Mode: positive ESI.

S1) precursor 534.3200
86.097; 179 C5H12N+
104.107; 700 C5H14NO+
105.110; 44
125.000; 65 C2H6O4P+
184.073; 999 C5H15NO4P+
185.077; 61
258.111; 13
516.307; 39
518.320; 24
534.319; 166 C26H49NO8P+ (precursor)
Annotation?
Likely the lipid PC 18:2 (C26H48NO8P, [M+H]+). Retention time: 4.4 min.

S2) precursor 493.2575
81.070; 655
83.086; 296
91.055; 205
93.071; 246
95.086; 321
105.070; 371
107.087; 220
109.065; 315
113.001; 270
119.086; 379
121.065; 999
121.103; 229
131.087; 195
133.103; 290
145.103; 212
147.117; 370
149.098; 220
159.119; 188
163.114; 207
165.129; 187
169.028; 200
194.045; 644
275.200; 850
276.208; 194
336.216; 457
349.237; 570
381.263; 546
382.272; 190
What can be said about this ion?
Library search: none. Formula: undetermined. By mass alone: 147.117 C11H15+, 119.086 C9H11+, 107.087 C8H11+, 105.070 C8H9+, 95.086 C7H11+, 93.071 C7H9+, 91.055 C7H7+, 83.086 C6H11+, 81.070 C6H9+. Retention time: 4.4 min.

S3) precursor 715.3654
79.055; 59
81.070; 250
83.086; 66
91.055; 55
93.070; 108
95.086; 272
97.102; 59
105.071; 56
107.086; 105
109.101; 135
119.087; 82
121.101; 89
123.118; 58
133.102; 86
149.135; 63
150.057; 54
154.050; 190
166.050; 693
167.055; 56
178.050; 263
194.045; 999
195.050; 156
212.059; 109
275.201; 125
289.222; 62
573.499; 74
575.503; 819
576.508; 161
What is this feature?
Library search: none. Formula: undetermined. By mass alone: 133.102 C10H13+, 121.101 C9H13+, 109.101 C8H13+, 107.086 C8H11+, 105.071 C8H9+, 97.102 C7H13+, 95.086 C7H11+, 93.070 C7H9+, 91.055 C7H7+, 83.086 C6H11+, 81.070 C6H9+, 79.055 C6H7+. Retention time: 4.4 min.

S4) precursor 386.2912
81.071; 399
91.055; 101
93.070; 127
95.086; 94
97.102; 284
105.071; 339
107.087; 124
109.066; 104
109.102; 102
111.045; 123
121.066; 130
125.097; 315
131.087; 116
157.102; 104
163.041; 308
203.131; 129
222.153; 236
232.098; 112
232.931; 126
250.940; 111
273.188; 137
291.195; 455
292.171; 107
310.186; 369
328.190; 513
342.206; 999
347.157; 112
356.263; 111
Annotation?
Tentative composition C21H40NO5+. Retention time: 4.4 min.

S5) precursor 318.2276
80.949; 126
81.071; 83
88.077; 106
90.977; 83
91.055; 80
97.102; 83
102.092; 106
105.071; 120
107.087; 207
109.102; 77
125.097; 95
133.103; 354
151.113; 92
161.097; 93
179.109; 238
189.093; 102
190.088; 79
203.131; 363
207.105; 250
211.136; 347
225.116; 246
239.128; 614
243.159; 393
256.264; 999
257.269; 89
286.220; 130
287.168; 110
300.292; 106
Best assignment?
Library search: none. Formula: undetermined. By mass alone: 125.097 C8H13O+, 109.102 C8H13+, 105.071 C8H9+, 102.092 C5H12NO+, 97.102 C7H13+, 91.055 C7H7+, 88.077 C4H10NO+, 81.071 C6H9+. Retention time: 4.4 min.

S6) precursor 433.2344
79.055; 212 C6H7+
81.071; 416 C6H9+
93.071; 208 C7H9+
95.086; 520 C7H11+
98.985; 202 H4O4P+
105.070; 750 C8H9+
107.087; 247
109.102; 214 C8H13+
119.086; 119 C9H11+
121.066; 94 C8H9O+
121.101; 278 C9H13+
123.118; 182
133.103; 198
135.119; 187
145.103; 153
147.118; 89
149.133; 124 C11H17+
155.012; 92 C3H8O5P+
159.118; 97
173.022; 126
173.135; 93
234.188; 163
243.211; 319 C18H27+
261.221; 405 C18H29O+
275.202; 150 C18H27O2+
335.258; 999 C21H35O3+ loss of H3PO4
336.262; 279
347.159; 176
Which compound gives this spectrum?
Likely formula C21H37O7P ([M+H]+, ion C21H38O7P+). Likely class: Glycerophospholipids. This scan alone may not settle the call. Retention time: 4.4 min.

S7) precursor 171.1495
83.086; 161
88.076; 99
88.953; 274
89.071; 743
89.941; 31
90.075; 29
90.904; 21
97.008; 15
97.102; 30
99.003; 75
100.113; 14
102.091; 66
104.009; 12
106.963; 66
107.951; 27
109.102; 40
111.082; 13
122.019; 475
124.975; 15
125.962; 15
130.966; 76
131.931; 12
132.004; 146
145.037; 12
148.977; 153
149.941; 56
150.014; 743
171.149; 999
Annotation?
Tentative composition C9H19N2O+. This spectrum alone may not be enough to confirm it. Retention time: 4.4 min.

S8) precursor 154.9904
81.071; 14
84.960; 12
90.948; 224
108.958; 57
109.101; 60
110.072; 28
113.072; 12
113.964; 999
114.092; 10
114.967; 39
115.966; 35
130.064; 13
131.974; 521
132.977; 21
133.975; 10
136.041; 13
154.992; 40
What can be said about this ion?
Reads as inorganic or metal-containing ion. Retention time: 4.4 min.

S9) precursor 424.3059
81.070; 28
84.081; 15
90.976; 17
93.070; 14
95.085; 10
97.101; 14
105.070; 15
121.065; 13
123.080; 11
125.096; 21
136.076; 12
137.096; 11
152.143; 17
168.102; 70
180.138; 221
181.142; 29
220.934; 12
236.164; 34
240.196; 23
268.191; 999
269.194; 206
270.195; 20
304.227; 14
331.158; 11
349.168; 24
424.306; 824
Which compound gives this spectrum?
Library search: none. Ranked ion formulas (unconfirmed): C24H42NO5+ (score 0.44, explains 76%). Retention time: 4.4 min.

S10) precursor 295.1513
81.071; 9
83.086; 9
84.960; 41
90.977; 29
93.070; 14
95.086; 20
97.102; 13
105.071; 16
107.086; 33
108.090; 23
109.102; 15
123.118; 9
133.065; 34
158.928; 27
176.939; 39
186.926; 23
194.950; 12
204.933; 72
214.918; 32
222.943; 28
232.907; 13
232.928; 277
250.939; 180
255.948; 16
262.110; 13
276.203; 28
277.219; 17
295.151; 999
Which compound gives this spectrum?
Likely formula C14H24O5 ([M+Na]+, ion C14H24NaO5+). Retention time: 4.4 min.

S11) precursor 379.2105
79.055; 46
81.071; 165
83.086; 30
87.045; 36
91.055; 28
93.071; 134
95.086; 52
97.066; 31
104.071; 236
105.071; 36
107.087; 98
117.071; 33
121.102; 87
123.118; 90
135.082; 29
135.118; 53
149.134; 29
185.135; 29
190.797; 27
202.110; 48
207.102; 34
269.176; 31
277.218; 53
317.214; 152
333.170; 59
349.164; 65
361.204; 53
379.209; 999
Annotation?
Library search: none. Formula: undetermined. Losses from the precursor: C2H6O to 333.170. By mass alone: 123.118 C9H15+, 121.102 C9H13+, 117.071 C9H9+, 107.087 C8H11+, 105.071 C8H9+, 104.071 C4H10NO2+, 95.086 C7H11+, 93.071 C7H9+, 91.055 C7H7+, 87.045 C4H7O2+, 83.086 C6H11+, 81.071 C6H9+, 79.055 C6H7+. Retention time: 4.5 min.

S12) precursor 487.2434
79.054; 61 C6H7+
81.070; 143 C6H9+
93.070; 95 C7H9+
95.086; 134 C7H11+
105.071; 50 C8H9+
107.087; 53
109.102; 45
119.087; 35
121.102; 32
123.118; 33
131.087; 35
133.103; 15
134.982; 999 CH5NaO4P+
135.118; 43
149.134; 15
159.118; 17
188.146; 32
209.022; 31
335.258; 224
336.264; 69
357.241; 268
358.244; 94
375.251; 140 C21H36NaO4+
376.259; 18
469.170; 23
469.233; 607 C22H39NaO7P+ loss of H2O
470.236; 196
471.242; 27
Identity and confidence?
Tentative composition C22H41NaO8P+. Retention time: 4.5 min.

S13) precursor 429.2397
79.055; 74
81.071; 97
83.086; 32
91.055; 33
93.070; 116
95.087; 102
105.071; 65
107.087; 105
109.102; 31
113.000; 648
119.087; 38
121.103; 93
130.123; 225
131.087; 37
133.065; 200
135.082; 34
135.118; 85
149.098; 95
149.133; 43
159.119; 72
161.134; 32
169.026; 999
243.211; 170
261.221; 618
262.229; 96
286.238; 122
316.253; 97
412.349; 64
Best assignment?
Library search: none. Formula: undetermined. By mass alone: 107.087 C8H11+, 105.071 C8H9+, 95.087 C7H11+, 93.070 C7H9+, 81.071 C6H9+, 79.055 C6H7+. Retention time: 4.5 min.

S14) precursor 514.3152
81.071; 154 C6H9+
93.071; 96 C7H9+
95.086; 52 C7H11+
105.071; 108
107.086; 54 C8H11+
113.000; 541
119.087; 113
121.102; 51 C9H13+
123.082; 115
135.081; 169 C9H11O+
140.070; 102 C7H10NO2+
145.103; 119
147.119; 97
159.118; 77 C12H15+
163.114; 58
173.134; 55
177.130; 112
179.143; 175 C12H19O+
187.037; 175 C9H8NaO3+
305.216; 116
329.247; 362
330.254; 80
358.199; 999
359.204; 246
385.279; 52
403.285; 347
404.293; 50 C26H39NNaO+
514.314; 169 C28H45NNaO6+ (precursor)
Best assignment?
Tentative composition C28H45NNaO6+. This ion alone may not settle the call. Retention time: 4.5 min.

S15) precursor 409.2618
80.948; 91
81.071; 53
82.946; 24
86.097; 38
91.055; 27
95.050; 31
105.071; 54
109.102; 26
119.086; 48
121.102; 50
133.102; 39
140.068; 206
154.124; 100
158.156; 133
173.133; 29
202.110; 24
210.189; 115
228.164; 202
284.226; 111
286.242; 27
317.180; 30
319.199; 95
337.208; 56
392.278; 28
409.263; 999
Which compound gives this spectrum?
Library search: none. Formula: undetermined. By mass alone: 173.133 C13H17+, 121.102 C9H13+, 119.086 C9H11+, 109.102 C8H13+, 105.071 C8H9+, 95.050 C6H7O+, 91.055 C7H7+, 86.097 C5H12N+, 81.071 C6H9+. Retention time: 4.5 min.

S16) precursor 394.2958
79.055; 10
81.071; 30 C6H9+
84.082; 31 C5H10N+
91.055; 10
93.071; 26
95.050; 8
95.086; 25
97.066; 18
97.102; 9
105.071; 9
107.087; 22
109.102; 23
111.069; 11
115.076; 8
121.103; 26
131.087; 10
149.098; 9
152.143; 44 C10H18N+
159.118; 9
180.138; 728 C11H18NO+
181.142; 82
224.110; 9
236.169; 9
268.163; 19
268.190; 341 C15H26NO3+
269.193; 62
275.202; 10
394.295; 999 C23H40NO4+ (precursor)
Identity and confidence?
Tentative composition C23H40NO4+. This scan alone may not settle the call. Retention time: 4.5 min.

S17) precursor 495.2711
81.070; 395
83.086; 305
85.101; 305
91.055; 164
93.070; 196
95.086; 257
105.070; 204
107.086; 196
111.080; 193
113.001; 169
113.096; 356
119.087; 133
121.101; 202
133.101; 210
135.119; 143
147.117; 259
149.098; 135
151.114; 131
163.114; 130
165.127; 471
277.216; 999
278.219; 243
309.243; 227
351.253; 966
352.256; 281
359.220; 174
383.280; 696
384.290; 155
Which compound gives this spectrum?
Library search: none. Ranked ion formulas (unconfirmed): C25H39N2O8+ (score 0.10, explains 100%). By mass alone: 147.117 C11H15+, 133.101 C10H13+, 121.101 C9H13+, 107.086 C8H11+, 105.070 C8H9+, 95.086 C7H11+, 93.070 C7H9+, 91.055 C7H7+, 85.101 C6H13+, 83.086 C6H11+, 81.070 C6H9+. Retention time: 4.6 min.

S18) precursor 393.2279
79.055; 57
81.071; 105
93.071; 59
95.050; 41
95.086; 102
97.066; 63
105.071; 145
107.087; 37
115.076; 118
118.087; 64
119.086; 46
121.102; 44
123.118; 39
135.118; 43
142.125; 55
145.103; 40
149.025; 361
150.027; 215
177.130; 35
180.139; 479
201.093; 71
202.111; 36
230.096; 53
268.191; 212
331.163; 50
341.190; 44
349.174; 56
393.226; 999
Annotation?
Tentative composition C22H33O6+. Retention time: 4.6 min.

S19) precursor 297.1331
81.034; 23
83.049; 19
84.961; 21
105.070; 34
107.087; 14
111.044; 19
123.080; 24
129.055; 21
133.065; 999 C9H9O+
134.070; 105
151.078; 14
158.930; 11
176.939; 21
204.936; 32
214.921; 13
222.947; 14
232.928; 108
250.939; 69
257.116; 12
297.136; 14 C15H21O6+ (precursor)
What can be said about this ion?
Likely formula C15H20O6 ([M+H]+, ion C15H21O6+). Retention time: 4.6 min.

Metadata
Sample origin: Zea mays
MS platform: Q-Exactive
Study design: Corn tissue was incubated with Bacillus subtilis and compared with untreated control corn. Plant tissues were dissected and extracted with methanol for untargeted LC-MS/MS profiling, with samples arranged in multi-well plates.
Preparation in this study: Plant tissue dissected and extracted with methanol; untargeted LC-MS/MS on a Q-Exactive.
Material: corn plant tissue
Extract: methanol
Treatment: untreated control
Data set: Corn-Bacillus Interaction V
Keywords: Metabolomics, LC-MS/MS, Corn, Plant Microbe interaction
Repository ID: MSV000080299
